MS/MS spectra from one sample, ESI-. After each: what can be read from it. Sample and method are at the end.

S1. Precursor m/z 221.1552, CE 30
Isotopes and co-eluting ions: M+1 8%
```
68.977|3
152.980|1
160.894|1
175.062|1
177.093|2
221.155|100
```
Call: Best ion formula, uncertain: C14H21O2-. This scan alone may not settle the call. Retention 3.0 min.

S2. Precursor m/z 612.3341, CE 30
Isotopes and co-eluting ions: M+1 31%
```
61.988|39
77.887|7
83.973|6
134.026|7
165.875|7
174.148|8
217.136|6
226.825|6
283.243|70 = C21H31-
284.952|8
327.233|100 = C22H31O2-
570.468|8
```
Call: Best ion formula, uncertain: C38H46NO6-. Retention 3.1 min.

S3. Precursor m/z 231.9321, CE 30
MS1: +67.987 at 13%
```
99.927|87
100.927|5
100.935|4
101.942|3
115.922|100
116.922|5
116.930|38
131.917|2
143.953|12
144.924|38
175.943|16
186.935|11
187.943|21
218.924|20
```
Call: Likely inorganic or metal-containing ion. Retention 3.1 min.

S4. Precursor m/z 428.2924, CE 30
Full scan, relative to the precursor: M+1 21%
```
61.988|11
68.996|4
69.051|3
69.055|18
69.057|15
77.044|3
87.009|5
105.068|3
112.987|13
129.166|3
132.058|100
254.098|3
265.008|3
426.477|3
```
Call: Formula candidates: C25H38N3O3- 0.11. Retention 3.1 min.

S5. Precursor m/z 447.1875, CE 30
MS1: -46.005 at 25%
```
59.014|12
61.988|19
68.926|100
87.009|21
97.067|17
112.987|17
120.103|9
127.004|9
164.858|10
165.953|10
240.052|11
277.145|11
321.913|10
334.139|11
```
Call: Fragments with one fitting formula: 127.004 C5H3O4-, 120.103 C5H14NO2-, 87.009 C3H3O3-, 59.014 C2H3O2-. Retention 3.2 min.

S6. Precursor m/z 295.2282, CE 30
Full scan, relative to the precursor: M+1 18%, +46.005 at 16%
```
141.129|1 = C9H17O- (loss of C9H14O2)
151.114|1 = C10H15O- (loss of C8H16O2)
223.207|1 = C15H27O- (loss of C3H4O2)
230.987|2
251.238|2 = C17H31O- (loss of CO2)
295.228|100 = C18H31O3- (precursor)
```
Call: Ion formula C18H31O3-; adduct and structure open. Retention 3.4 min.

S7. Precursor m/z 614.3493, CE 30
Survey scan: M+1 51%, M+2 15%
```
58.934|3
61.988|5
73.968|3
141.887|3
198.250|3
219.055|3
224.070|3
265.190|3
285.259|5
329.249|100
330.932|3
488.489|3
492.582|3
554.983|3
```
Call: Formula candidates: C38H48NO6- 0.79. Top candidate: [M-H]- of C38H49NO6. Under C38H48NO6-: fragment formulas: 329.249 C22H33O2-, 285.259 C21H33-. Retention 3.4 min.

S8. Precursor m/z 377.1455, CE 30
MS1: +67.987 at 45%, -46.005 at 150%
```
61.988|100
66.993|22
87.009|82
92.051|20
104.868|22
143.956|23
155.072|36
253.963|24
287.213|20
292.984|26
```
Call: Fragments with one fitting formula: 155.072 C8H11O3-, 92.051 C6H6N-, 87.009 C3H3O3-. Retention 3.4 min.

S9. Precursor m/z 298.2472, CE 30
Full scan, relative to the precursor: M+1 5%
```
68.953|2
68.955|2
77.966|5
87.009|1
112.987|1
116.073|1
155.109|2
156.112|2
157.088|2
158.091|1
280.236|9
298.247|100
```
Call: Best ion formula, uncertain: C18H33O3-. What was isolated is the M+1 isotope of that ion. Retention 3.5 min.

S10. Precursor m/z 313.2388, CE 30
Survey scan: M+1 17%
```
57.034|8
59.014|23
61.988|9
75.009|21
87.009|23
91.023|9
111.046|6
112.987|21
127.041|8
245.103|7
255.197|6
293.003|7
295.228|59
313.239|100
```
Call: Neutral losses: H2O to 295.228. Formula candidates: C18H33O4- 0.91. Under C18H33O4-: fragments: 295.228 C18H31O3-, 255.197 C15H27O3-, 127.041 C6H7O3-, 111.046 C6H7O2-, 87.009 C3H3O3-, 75.009 C2H3O3-, 59.014 C2H3O2-, 57.034 C3H5O-. Retention 3.6 min.

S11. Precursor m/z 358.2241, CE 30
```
59.014|7 = C2H3O2-
61.988|100
69.061|38
69.063|34
78.919|10
80.917|15
87.009|10 = C3H3O3-
87.076|7
112.987|10
127.932|6
238.875|6
254.986|10
285.722|7
```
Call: Best ion formula, uncertain: C18H32NO6-. Retention 3.7 min.

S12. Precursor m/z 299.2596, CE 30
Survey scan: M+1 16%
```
57.034|1 = C3H5O-
59.014|1 = C2H3O2-
87.009|2 = C3H3O3-
97.067|1 = C6H9O-
99.927|1
112.987|1
113.062|1
115.922|1
125.098|1 = C8H13O- (loss of C10H22O2)
184.951|1
187.943|2
271.228|1 = C16H31O3- (loss of C2H4)
299.260|100 = C18H35O3- (precursor)
```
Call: Best ion formula, uncertain: C18H35O3-. Retention 3.7 min.

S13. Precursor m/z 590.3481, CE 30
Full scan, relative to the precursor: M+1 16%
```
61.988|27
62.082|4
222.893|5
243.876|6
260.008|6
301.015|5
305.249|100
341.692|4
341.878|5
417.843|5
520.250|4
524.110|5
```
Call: Formula candidates: C36H48NO6- 0.44; C29H53NO9P- 0.20; C28H52N3O8S- 0.17. Retention 3.8 min.

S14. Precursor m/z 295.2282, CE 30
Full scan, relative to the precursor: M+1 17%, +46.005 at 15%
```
111.083|2 = C7H11O- (loss of C11H20O2)
127.114|1
158.979|1
165.129|1 = C11H17O- (loss of C7H14O2)
230.987|3
251.238|2 = C17H31O- (loss of CO2)
295.228|100 = C18H31O3- (precursor)
```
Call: Best ion formula, uncertain: C18H31O3-. Retention 3.9 min.

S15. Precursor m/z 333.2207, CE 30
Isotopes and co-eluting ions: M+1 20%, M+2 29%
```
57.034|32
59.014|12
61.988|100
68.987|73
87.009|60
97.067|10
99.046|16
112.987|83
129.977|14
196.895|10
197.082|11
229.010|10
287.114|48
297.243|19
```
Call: Best ion formula, uncertain: C18H34ClO3-. Another ion of the same compound would help confirm this. Some main peaks are unassigned, so the spectrum may be mixed. Retention 4.0 min.

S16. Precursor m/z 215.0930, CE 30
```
57.034|13 = C3H5O- (loss of C7H10O4)
59.014|47 = C2H3O2- (loss of C8H12O3)
71.014|8 = C3H3O2- (loss of C7H12O3)
73.030|7 = C3H5O2- (loss of C7H10O3)
87.009|15 = C3H3O3- (loss of C7H12O2)
111.046|13 = C6H7O2- (loss of C4H8O3)
113.062|7 = C6H9O2- (loss of C4H6O3)
125.098|19 = C8H13O- (loss of C2H2O4)
127.077|7 = C7H11O2- (loss of C3H4O3)
153.093|14 = C9H13O2- (loss of CH2O3)
153.129|19
171.104|57 = C9H15O3- (loss of CO2)
197.119|19
215.093|100 = C10H15O5- (precursor)
```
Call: Best ion formula, uncertain: C10H15O5-. The spectrum may be mixed. Retention 4.0 min.

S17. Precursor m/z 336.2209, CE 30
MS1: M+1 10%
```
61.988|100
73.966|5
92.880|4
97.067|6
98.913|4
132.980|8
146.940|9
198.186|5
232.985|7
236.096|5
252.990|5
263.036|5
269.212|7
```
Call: Formula candidates: C16H34NO4S- 0.38. Retention 4.0 min.

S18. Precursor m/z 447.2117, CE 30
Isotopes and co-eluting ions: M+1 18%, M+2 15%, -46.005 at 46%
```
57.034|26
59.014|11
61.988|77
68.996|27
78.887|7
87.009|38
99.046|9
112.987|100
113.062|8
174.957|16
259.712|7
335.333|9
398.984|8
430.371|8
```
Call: Fragments with one fitting formula: 87.009 C3H3O3-, 59.014 C2H3O2-, 57.034 C3H5O-. Retention 4.0 min.

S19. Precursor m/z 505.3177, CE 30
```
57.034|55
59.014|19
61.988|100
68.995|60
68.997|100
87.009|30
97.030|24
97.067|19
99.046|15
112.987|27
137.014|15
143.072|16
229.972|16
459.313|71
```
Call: Neutral losses: CH2O2 to 459.313. Fragments with one fitting formula: 143.072 C7H11O3-, 87.009 C3H3O3-, 59.014 C2H3O2-, 57.034 C3H5O-. The spectrum may be mixed. Retention 4.1 min.

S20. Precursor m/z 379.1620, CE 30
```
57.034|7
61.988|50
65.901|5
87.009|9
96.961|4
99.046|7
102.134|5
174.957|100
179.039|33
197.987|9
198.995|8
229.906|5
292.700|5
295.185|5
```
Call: Fragments with one fitting formula: 87.009 C3H3O3-, 57.034 C3H5O-. The spectrum may be mixed. Retention 4.1 min.

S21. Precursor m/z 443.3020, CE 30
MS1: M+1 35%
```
61.988|4
68.996|2
87.009|3
112.987|4
125.098|100 = C8H13O-
126.101|3
145.088|8 = C7H13O3-
187.098|47 = C9H15O4-
199.171|78 = C12H23O2-
200.175|4
243.124|19 = C12H19O5-
261.134|20 = C12H21O6- (loss of C12H22O)
```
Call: Best ion formula, uncertain: C24H43O7-. Retention 4.1 min.

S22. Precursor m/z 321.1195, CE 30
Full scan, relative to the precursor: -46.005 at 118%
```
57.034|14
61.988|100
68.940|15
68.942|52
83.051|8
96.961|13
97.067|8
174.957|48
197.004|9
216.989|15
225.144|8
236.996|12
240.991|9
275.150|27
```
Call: Best ion formula, uncertain: C13H21O9-. Another ion of the same compound would help confirm this. Some main peaks are unassigned, so the spectrum may be mixed. Retention 4.1 min.

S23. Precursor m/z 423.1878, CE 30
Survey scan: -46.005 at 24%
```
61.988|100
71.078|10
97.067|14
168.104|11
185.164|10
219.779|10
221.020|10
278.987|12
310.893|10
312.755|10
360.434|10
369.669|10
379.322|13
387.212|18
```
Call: Neutral losses: HCl to 387.212. Fragments with one fitting formula: 168.104 C9H14NO2-. Retention 4.1 min.

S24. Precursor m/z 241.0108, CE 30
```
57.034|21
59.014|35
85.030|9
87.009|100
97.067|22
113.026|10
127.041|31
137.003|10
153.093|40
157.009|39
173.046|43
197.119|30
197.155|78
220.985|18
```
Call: Fragments with one fitting formula: 87.009 C3H3O3-, 85.030 C4H5O2-, 59.014 C2H3O2-, 57.034 C3H5O-. The spectrum may be mixed. Retention 4.8 min.

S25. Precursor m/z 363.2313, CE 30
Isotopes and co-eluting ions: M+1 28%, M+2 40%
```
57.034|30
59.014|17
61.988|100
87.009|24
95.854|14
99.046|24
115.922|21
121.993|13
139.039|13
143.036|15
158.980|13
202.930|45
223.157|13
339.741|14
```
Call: Fragments with one fitting formula: 87.009 C3H3O3-, 59.014 C2H3O2-, 57.034 C3H5O-. Retention 4.8 min.

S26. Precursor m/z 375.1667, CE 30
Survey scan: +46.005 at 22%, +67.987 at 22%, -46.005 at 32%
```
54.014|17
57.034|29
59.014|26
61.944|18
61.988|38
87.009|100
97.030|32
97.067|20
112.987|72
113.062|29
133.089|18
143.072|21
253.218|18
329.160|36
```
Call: Fragments with one fitting formula: 87.009 C3H3O3-, 59.014 C2H3O2-, 57.034 C3H5O-. Retention 5.1 min.

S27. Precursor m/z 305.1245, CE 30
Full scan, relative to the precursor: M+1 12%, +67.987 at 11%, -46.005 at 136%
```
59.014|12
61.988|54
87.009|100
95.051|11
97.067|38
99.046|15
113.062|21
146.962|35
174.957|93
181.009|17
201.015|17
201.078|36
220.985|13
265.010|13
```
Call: Best ion formula, uncertain: C13H21O8-. Another ion of the same compound would help confirm this. Retention 5.2 min.

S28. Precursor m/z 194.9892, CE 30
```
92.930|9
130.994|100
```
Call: Formula candidates: C5H8O4PS- 0.08. Retention 5.4 min.

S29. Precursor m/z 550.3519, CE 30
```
61.988|79
84.962|14
89.975|14
152.869|13
173.802|15
258.125|15
274.967|20
319.231|15
321.804|15
407.149|15
417.977|16
490.330|100 = C25H49NO6P- (loss of C2H4O2)
```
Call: Best ion formula, uncertain: C27H53NO8P-. Retention 5.6 min.

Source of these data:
Species: Homo sapiens
Acquired on: Thermo Q Exactive Orbitrap
Study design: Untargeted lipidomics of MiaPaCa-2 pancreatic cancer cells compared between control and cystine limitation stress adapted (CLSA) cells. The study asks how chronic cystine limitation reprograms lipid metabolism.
Sample: material: pancreatic cancer cells; strain: MiaPaCa-2; extract: methanol/MTBE/water lipid extraction (upper MTBE phase); chromatography: Reversed phase; Cadenza CD-C18 HPLC column (3.0 μm) 2.0 mm i.d. x 150 mm length (Imtakt, CD025)
Study: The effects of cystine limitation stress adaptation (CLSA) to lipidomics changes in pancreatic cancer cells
